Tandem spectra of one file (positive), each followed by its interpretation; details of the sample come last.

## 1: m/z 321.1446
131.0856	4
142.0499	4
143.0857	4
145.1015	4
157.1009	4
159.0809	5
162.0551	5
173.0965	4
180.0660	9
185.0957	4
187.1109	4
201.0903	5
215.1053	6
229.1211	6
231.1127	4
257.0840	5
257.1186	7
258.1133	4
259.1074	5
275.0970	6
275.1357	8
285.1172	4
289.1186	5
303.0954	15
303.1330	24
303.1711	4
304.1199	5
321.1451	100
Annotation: Ion formula C16H21N2O5+; adduct and structure open. This scan alone may not settle the call. Retention 195 s.
Chance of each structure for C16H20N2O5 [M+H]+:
CC1CCC2C(OC(=O)C23CCN=N3)C2(C)OC(=O)C=CC12O (7%)
CC1CCC2C(OC(=O)C23CCN=N3)C(C)(O)C12C=CC(=O)O2 (7%)
not listed (86%)
Annotated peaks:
131.0856 = C10H11+
142.0499 = C6H8NO3+
143.0857 = C11H11+
145.1015 = C11H13+
157.1009 = C12H13+
159.0809 = C11H11O+
162.0551 = C9H8NO2+
173.0965 = C12H13O+
180.0660 = C9H10NO3+
185.0957 = C13H13O+
187.1109 = C13H15O+
201.0903 = C13H13O2+
231.1127 = C13H15N2O2+
258.1133 = C15H16NO3+
259.1074 = C14H15N2O3+
289.1186 = C15H17N2O4+
321.1451 = C16H21N2O5+ (precursor)

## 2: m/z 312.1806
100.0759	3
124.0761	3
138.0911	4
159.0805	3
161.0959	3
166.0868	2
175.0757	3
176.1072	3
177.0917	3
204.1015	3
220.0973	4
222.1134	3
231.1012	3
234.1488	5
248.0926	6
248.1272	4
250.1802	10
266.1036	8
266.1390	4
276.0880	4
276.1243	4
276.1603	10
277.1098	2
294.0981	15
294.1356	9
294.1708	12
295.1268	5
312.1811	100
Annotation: Ion formula probably C16H26NO5+. Retention 195 s.
Annotated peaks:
100.0759 = C5H10NO+
124.0761 = C7H10NO+
138.0911 = C8H12NO+
159.0805 = C11H11O+
161.0959 = C11H13O+
166.0868 = C9H12NO2+
176.1072 = C11H14NO+
177.0917 = C11H13O2+
222.1134 = C12H16NO3+
231.1012 = C14H15O3+
234.1488 = C14H20NO2+
250.1802 = C15H24NO2+
266.1390 = C14H20NO4+
276.1603 = C16H22NO3+
294.1708 = C16H24NO4+
312.1811 = C16H26NO5+ (precursor)

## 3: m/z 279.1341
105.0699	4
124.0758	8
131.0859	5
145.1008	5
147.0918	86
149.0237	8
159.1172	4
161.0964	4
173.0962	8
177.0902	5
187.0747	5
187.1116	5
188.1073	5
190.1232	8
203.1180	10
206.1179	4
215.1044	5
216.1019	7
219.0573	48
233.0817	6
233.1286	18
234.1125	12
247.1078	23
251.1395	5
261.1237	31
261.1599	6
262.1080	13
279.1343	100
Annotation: C14H19N2O4+; most likely C14H18N2O4 as [M+H]+. No structure assigned. Retention 198 s.
Chance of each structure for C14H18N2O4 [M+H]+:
alpha-ribazole, Cc1cc2ncn(C3OC(CO)C(O)C3O)c2cc1C (12%)
not listed (88%)
Annotated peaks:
105.0699 = C8H9+
124.0758 = C7H10NO+
131.0859 = C10H11+
145.1008 = C11H13+
147.0918 = C9H11N2+
149.0237 = C8H5O3+
159.1172 = C12H15+
161.0964 = C11H13O+
173.0962 = C12H13O+
187.0747 = C12H11O2+
187.1116 = C13H15O+
188.1073 = C12H14NO+
190.1232 = C12H16NO+
203.1180 = C12H15N2O+
206.1179 = C12H16NO2+
216.1019 = C13H14NO2+
233.0817 = C13H13O4+
233.1286 = C13H17N2O2+
234.1125 = C13H16NO3+
247.1078 = C13H15N2O3+
251.1395 = C13H19N2O3+
261.1237 = C14H17N2O3+
262.1080 = C14H16NO4+
279.1343 = C14H19N2O4+ (precursor)

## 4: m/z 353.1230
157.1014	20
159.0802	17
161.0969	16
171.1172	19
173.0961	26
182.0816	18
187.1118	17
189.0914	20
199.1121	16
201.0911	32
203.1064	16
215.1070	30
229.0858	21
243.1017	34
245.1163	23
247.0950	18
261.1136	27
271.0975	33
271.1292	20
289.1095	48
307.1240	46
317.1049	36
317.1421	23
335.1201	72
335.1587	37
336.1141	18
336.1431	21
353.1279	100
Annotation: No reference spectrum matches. Formula: undetermined. Low-mass fragments fit 159.0802 C11H11O+, 157.1014 C12H13+. Retention 198 s.

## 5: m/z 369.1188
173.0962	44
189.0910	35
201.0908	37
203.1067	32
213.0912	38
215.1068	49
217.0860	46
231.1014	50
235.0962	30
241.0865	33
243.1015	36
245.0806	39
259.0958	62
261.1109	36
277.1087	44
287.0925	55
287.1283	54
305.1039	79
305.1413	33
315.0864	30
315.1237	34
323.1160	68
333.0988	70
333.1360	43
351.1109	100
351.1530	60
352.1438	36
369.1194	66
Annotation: Ion formula probably C17H21O9+. Retention 200 s.
Annotated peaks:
173.0962 = C12H13O+
189.0910 = C12H13O2+
201.0908 = C13H13O2+
203.1067 = C13H15O2+
213.0912 = C14H13O2+
215.1068 = C14H15O2+
217.0860 = C13H13O3+
231.1014 = C14H15O3+
235.0962 = C13H15O4+
241.0865 = C15H13O3+
243.1015 = C15H15O3+
245.0806 = C14H13O4+
259.0958 = C15H15O4+
287.0925 = C16H15O5+
315.0864 = C17H15O6+
369.1194 = C17H21O9+ (precursor)

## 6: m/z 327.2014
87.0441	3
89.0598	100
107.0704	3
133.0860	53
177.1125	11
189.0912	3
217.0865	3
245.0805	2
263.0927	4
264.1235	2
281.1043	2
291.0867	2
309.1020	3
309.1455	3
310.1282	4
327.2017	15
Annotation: [M+H]+ of C14H30O8; probably heptaethylene glycol, OCCOCCOCCOCCOCCOCCOCCO or a near isomer. Retention 200 s.
Chance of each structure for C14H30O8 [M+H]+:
heptaethylene glycol, OCCOCCOCCOCCOCCOCCOCCO (14%)
not listed (86%)
Annotated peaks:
89.0598 = C4H9O2+
133.0860 = C6H13O3+
177.1125 = C8H17O4+
327.2017 = C14H31O8+ (precursor)

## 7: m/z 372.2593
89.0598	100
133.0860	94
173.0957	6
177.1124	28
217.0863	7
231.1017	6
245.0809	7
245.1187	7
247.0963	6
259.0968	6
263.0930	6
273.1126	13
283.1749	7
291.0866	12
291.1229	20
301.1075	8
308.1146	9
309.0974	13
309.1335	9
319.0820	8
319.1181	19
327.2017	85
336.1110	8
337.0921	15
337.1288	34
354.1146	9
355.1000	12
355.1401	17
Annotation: C16H38NO8+; most likely C16H34O8 as [M+NH4]+. No structure assigned. This scan alone may not settle the call. Retention 200 s.
Annotated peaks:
89.0598 = C4H9O2+
133.0860 = C6H13O3+
173.0957 = C12H13O+
177.1124 = C8H17O4+
283.1749 = C12H27O7+
327.2017 = C14H31O8+

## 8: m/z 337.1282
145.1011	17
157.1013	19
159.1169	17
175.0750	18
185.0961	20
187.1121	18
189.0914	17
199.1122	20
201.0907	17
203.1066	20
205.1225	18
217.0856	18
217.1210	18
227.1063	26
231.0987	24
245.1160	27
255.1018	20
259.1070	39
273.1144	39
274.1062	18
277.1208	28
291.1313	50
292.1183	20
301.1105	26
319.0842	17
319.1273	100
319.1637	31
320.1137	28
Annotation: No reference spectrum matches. Formula: undetermined. Neutral losses: C6H10O5 to 175.0750. Low-mass fragments fit 159.1169 C12H15+, 157.1013 C12H13+, 145.1011 C11H13+. Retention 202 s.

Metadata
Source given for the study: environmental samples
MS platform: Q Exactive
This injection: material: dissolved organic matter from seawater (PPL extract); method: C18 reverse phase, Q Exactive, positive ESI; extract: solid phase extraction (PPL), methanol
Dataset: Lab ETNP 2017 and 2018
Tags: DOM, marine metabolomes
